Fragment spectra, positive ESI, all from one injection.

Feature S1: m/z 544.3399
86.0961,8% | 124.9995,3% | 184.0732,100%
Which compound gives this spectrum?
Tentatively the lipid LPC 20:4 (C28H50NO7P, [M+H]+). Retention time: 298 s. CE 30.
Annotated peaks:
  86.0961 C5H12N+
  184.0732 C5H15NO4P+

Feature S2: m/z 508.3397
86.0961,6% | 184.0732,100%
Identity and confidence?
Tentatively the lipid LPC 17:1 (C25H50NO7P, [M+H]+). Retention time: 299 s. CE 30.
Annotated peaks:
  86.0961 C5H12N+
  184.0732 C5H15NO4P+

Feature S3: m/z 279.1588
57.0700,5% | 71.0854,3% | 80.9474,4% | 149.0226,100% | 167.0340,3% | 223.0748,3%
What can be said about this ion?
Tentatively Dibutyl phthalate, CCCCOC(=O)c1ccccc1C(=O)OCCCC or a related isomer (C16H22O4, [M+H]+). Class: Benzene and substituted derivatives. Retention time: 299 s. CE 30.
Structure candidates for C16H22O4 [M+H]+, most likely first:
  Dibutyl phthalate, CCCCOC(=O)c1ccccc1C(=O)OCCCC: 0.54
  Diisobutyl phthalate, CC(C)COC(=O)c1ccccc1C(=O)OCC(C)C: 0.11
  not listed: 0.35
Annotated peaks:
  57.0700 C4H9+
  149.0226 C8H5O3+

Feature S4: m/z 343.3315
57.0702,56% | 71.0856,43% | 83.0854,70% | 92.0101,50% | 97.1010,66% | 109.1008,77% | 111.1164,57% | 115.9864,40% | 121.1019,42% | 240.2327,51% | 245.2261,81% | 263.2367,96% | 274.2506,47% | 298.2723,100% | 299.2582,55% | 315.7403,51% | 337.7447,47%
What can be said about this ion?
Best ion formula, uncertain: C20H43N2O2+. Retention time: 303 s. CE 30.

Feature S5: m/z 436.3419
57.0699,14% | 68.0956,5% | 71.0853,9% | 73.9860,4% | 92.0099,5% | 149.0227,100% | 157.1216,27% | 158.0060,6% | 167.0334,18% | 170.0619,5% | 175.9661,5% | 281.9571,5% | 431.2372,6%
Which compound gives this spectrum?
Likely formula C26H42O4 ([M+NH4]+, ion C26H46NO4+). Class: Benzene and substituted derivatives. Retention time: 304 s. CE 30.
Structure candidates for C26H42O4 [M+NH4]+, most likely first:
  Dinonyl phthalate, CCCCCCCCCOC(=O)c1ccccc1C(=O)OCCCCCCCCC: 0.11
  Octyl decyl phthalate, CCCCCCCCCCOC(=O)c1ccccc1C(=O)OCCCCCCCC: 0.05
  1-O-heptyl 2-O-undecyl benzene-1,2-dicarboxylate, CCCCCCCCCCCOC(=O)c1ccccc1C(=O)OCCCCCCC: 0.04
  bis(2-ethylheptyl) benzene-1,2-dicarboxylate, CCCCCC(CC)COC(=O)c1ccccc1C(=O)OCC(CC)CCCCC: 0.03
  not listed: 0.77
Annotated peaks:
  57.0699 C4H9+
  71.0853 C5H11+
  149.0227 C8H5O3+
  157.1216 C9H17O2+
  167.0334 C8H7O4+

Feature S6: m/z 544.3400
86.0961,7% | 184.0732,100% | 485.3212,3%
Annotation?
Likely the lipid LPC 20:4 (C28H50NO7P, [M+H]+). Retention time: 304 s. CE 30.
Annotated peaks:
  86.0961 C5H12N+
  184.0732 C5H15NO4P+

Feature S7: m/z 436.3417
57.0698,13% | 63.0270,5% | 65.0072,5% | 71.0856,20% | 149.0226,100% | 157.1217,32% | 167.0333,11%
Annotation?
Likely formula C26H42O4 ([M+NH4]+, ion C26H46NO4+). Class: Benzene and substituted derivatives. Retention time: 310 s. CE 30.
Structure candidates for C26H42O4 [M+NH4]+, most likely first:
  Dinonyl phthalate, CCCCCCCCCOC(=O)c1ccccc1C(=O)OCCCCCCCCC: 0.11
  Octyl decyl phthalate, CCCCCCCCCCOC(=O)c1ccccc1C(=O)OCCCCCCCC: 0.05
  1-O-heptyl 2-O-undecyl benzene-1,2-dicarboxylate, CCCCCCCCCCCOC(=O)c1ccccc1C(=O)OCCCCCCC: 0.04
  bis(2-ethylheptyl) benzene-1,2-dicarboxylate, CCCCCC(CC)COC(=O)c1ccccc1C(=O)OCC(CC)CCCCC: 0.03
  not listed: 0.77
Annotated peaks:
  57.0698 C4H9+
  71.0856 C5H11+
  149.0226 C8H5O3+
  157.1217 C9H17O2+
  167.0333 C8H7O4+

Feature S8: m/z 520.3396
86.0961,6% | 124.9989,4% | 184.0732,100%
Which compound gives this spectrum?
Likely the lipid LPC 18:2 (C26H50NO7P, [M+H]+). Retention time: 312 s. CE 30.
Annotated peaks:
  86.0961 C5H12N+
  124.9989 C2H6O4P+
  184.0732 C5H15NO4P+

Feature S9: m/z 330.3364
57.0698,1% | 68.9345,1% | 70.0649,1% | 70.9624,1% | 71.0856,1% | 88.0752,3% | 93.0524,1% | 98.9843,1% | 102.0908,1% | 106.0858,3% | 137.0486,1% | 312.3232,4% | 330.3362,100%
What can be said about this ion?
Composition C20H44NO2+; not identified further. Retention time: 312 s. CE 30.
Annotated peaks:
  57.0698 C4H9+
  71.0856 C5H11+
  330.3362 precursor

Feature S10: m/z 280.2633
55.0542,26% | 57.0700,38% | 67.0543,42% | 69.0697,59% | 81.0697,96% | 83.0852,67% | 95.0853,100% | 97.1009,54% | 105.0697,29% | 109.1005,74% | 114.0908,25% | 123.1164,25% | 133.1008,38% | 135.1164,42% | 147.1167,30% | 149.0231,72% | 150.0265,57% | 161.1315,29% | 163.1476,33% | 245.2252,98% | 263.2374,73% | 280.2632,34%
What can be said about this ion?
Tentatively the lipid FA 18:2 amide (C18H33NO, [M+H]+). Retention time: 314 s. CE 30.
Annotated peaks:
  55.0542 C4H7+
  57.0700 C4H9+
  67.0543 C5H7+
  69.0697 C5H9+
  81.0697 C6H9+
  83.0852 C6H11+
  95.0853 C7H11+
  97.1009 C7H13+
  105.0697 C8H9+
  109.1005 C8H13+
  114.0908 C6H12NO+
  123.1164 C9H15+
  133.1008 C10H13+
  135.1164 C10H15+
  147.1167 C11H15+
  163.1476 C12H19+
  245.2252 C18H29+ (H2O + NH3 lost)
  280.2632 precursor

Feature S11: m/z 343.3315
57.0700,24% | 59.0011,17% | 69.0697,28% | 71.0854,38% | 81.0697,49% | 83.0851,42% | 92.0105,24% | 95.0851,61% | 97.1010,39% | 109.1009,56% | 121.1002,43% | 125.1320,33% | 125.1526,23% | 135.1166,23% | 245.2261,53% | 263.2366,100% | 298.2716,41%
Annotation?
Best ion formula, uncertain: C20H43N2O2+. A better scan would help confirm this. Retention time: 316 s. CE 30.
Annotated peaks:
  57.0700 C4H9+
  69.0697 C5H9+
  71.0854 C5H11+
  81.0697 C6H9+
  83.0851 C6H11+
  95.0851 C7H11+
  97.1010 C7H13+
  109.1009 C8H13+
  121.1002 C9H13+
  125.1320 C9H17+
  135.1166 C10H15+

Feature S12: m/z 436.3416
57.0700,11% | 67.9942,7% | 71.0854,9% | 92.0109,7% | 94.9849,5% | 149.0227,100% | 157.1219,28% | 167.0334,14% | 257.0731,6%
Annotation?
Likely formula C26H42O4 ([M+NH4]+, ion C26H46NO4+). Class: Benzene and substituted derivatives. Retention time: 317 s. CE 30.
Structure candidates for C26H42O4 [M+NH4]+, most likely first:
  Dinonyl phthalate, CCCCCCCCCOC(=O)c1ccccc1C(=O)OCCCCCCCCC: 0.11
  Octyl decyl phthalate, CCCCCCCCCCOC(=O)c1ccccc1C(=O)OCCCCCCCC: 0.05
  1-O-heptyl 2-O-undecyl benzene-1,2-dicarboxylate, CCCCCCCCCCCOC(=O)c1ccccc1C(=O)OCCCCCCC: 0.04
  bis(2-ethylheptyl) benzene-1,2-dicarboxylate, CCCCCC(CC)COC(=O)c1ccccc1C(=O)OCC(CC)CCCCC: 0.03
  not listed: 0.77
Annotated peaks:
  57.0700 C4H9+
  71.0854 C5H11+
  149.0227 C8H5O3+
  157.1219 C9H17O2+
  167.0334 C8H7O4+

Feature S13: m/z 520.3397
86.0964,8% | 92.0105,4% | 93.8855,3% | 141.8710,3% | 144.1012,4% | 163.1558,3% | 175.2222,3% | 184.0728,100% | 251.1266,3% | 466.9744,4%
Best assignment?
Likely the lipid LPC 18:2 (C26H50NO7P, [M+H]+). Retention time: 318 s. CE 30.
Annotated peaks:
  86.0964 C5H12N+
  184.0728 C5H15NO4P+

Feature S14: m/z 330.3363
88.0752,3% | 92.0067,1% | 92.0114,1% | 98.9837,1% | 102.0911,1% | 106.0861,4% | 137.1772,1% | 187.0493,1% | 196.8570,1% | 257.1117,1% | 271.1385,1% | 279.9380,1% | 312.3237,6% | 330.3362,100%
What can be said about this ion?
Composition C20H44NO2+; not identified further. A better scan would help confirm this. Retention time: 319 s. CE 30.

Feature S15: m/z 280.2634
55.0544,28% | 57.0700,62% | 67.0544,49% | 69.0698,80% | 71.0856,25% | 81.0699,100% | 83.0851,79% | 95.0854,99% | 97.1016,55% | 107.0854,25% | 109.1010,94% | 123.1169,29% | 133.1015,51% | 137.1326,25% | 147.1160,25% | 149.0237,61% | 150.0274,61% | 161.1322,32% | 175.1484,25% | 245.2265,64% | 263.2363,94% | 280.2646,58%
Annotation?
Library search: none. Candidate ion formulas, none certain: C18H34NO+ (72% of fragment height). If right, neutral C18H33NO, [M+H]+. Assuming C18H34NO+: fragment formulas: 263.2363 C18H31O+, 245.2265 C18H29+, 147.1160 C11H15+, 137.1326 C10H17+, 133.1015 C10H13+, 123.1169 C9H15+, 109.1010 C8H13+, 107.0854 C8H11+, 97.1016 C7H13+, 95.0854 C7H11+, 83.0851 C6H11+, 81.0699 C6H9+, 71.0856 C5H11+, 69.0698 C5H9+, 67.0544 C5H7+, 57.0700 C4H9+, 55.0544 C4H7+. Losses from the precursor: NH3 to 263.2363, H2O + NH3 to 245.2265. Retention time: 321 s. CE 30.

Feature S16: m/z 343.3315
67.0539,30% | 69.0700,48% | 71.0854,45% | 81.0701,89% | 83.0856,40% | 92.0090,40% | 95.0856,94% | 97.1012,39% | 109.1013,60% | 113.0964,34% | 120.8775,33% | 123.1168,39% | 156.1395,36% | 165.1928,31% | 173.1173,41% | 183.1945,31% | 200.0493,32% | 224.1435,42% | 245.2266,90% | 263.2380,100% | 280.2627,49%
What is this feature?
Best ion formula, uncertain: C20H43N2O2+. A better scan would help confirm this. Retention time: 322 s. CE 30.
Annotated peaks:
  67.0539 C5H7+
  69.0700 C5H9+
  71.0854 C5H11+
  81.0701 C6H9+
  83.0856 C6H11+
  95.0856 C7H11+
  97.1012 C7H13+
  109.1013 C8H13+
  113.0964 C7H13O+
  123.1168 C9H15+
  280.2627 C18H34NO+ (C2H9NO lost)

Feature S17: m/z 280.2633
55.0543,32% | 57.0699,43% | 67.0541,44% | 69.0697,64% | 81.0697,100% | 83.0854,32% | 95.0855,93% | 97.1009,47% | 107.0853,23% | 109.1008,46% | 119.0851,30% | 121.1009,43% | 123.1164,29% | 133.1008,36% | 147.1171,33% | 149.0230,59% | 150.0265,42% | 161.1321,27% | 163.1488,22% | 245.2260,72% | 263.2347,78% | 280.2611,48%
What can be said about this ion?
Tentatively the lipid FA 18:2 amide (C18H33NO, [M+H]+). Retention time: 327 s. CE 30.
Annotated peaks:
  55.0543 C4H7+
  57.0699 C4H9+
  67.0541 C5H7+
  69.0697 C5H9+
  81.0697 C6H9+
  83.0854 C6H11+
  95.0855 C7H11+
  97.1009 C7H13+
  107.0853 C8H11+
  109.1008 C8H13+
  119.0851 C9H11+
  121.1009 C9H13+
  123.1164 C9H15+
  133.1008 C10H13+
  147.1171 C11H15+
  245.2260 C18H29+ (H2O + NH3 lost)
  280.2611 precursor

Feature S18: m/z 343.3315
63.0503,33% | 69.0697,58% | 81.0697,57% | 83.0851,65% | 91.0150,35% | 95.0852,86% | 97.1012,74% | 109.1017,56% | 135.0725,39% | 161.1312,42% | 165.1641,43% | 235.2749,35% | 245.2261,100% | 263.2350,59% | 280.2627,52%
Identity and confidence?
Composition C20H43N2O2+; not identified further. A better scan would help confirm this. Retention time: 329 s. CE 30.
Annotated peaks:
  69.0697 C5H9+
  81.0697 C6H9+
  83.0851 C6H11+
  95.0852 C7H11+
  97.1012 C7H13+
  109.1017 C8H13+
  161.1312 C12H17+
  165.1641 C12H21+
  280.2627 C18H34NO+ (C2H9NO lost)

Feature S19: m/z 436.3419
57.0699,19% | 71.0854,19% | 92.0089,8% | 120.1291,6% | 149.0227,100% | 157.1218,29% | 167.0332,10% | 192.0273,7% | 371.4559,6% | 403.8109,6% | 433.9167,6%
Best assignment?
Likely formula C26H42O4 ([M+NH4]+, ion C26H46NO4+). Class: Benzene and substituted derivatives. Retention time: 329 s. CE 30.
Structure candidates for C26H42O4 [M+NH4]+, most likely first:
  Dinonyl phthalate, CCCCCCCCCOC(=O)c1ccccc1C(=O)OCCCCCCCCC: 0.11
  Octyl decyl phthalate, CCCCCCCCCCOC(=O)c1ccccc1C(=O)OCCCCCCCC: 0.05
  1-O-heptyl 2-O-undecyl benzene-1,2-dicarboxylate, CCCCCCCCCCCOC(=O)c1ccccc1C(=O)OCCCCCCC: 0.04
  bis(2-ethylheptyl) benzene-1,2-dicarboxylate, CCCCCC(CC)COC(=O)c1ccccc1C(=O)OCC(CC)CCCCC: 0.03
  not listed: 0.77
Annotated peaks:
  57.0699 C4H9+
  71.0854 C5H11+
  149.0227 C8H5O3+
  157.1218 C9H17O2+
  167.0332 C8H7O4+

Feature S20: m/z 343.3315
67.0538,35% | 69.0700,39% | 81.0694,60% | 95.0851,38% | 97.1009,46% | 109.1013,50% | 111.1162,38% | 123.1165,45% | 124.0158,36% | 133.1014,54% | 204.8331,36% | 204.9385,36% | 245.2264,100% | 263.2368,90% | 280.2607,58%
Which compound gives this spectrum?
Composition C20H43N2O2+; not identified further. A better scan would help confirm this. Retention time: 335 s. CE 30.
Annotated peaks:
  67.0538 C5H7+
  69.0700 C5H9+
  81.0694 C6H9+
  95.0851 C7H11+
  97.1009 C7H13+
  109.1013 C8H13+
  111.1162 C8H15+
  123.1165 C9H15+
  133.1014 C10H13+

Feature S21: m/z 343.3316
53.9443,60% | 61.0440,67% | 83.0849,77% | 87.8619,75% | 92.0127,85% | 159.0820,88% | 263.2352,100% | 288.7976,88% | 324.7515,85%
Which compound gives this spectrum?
Best ion formula, uncertain: C20H43N2O2+. A better scan would help confirm this. Much of the strong signal is not assigned to this ion. Retention time: 342 s. CE 30.

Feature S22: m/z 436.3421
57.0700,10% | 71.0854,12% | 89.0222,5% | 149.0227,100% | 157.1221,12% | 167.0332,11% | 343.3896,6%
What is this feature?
Likely formula C26H42O4 ([M+NH4]+, ion C26H46NO4+). Class: Benzene and substituted derivatives. Retention time: 342 s. CE 30.
Structure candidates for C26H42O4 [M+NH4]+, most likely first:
  Dinonyl phthalate, CCCCCCCCCOC(=O)c1ccccc1C(=O)OCCCCCCCCC: 0.11
  Octyl decyl phthalate, CCCCCCCCCCOC(=O)c1ccccc1C(=O)OCCCCCCCC: 0.05
  1-O-heptyl 2-O-undecyl benzene-1,2-dicarboxylate, CCCCCCCCCCCOC(=O)c1ccccc1C(=O)OCCCCCCC: 0.04
  bis(2-ethylheptyl) benzene-1,2-dicarboxylate, CCCCCC(CC)COC(=O)c1ccccc1C(=O)OCC(CC)CCCCC: 0.03
  not listed: 0.77
Annotated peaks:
  57.0700 C4H9+
  71.0854 C5H11+
  89.0222 C3H5O3+
  149.0227 C8H5O3+
  157.1221 C9H17O2+
  167.0332 C8H7O4+

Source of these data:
Source: Mus musculus
Mass spectrometer: Thermo Q Exactive Orbitrap
Dose: 100 uM
Time: 96 h
Genotype: wild type
Treatment: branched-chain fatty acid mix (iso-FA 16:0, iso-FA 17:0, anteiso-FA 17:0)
Strain: 3T3-L1
Material: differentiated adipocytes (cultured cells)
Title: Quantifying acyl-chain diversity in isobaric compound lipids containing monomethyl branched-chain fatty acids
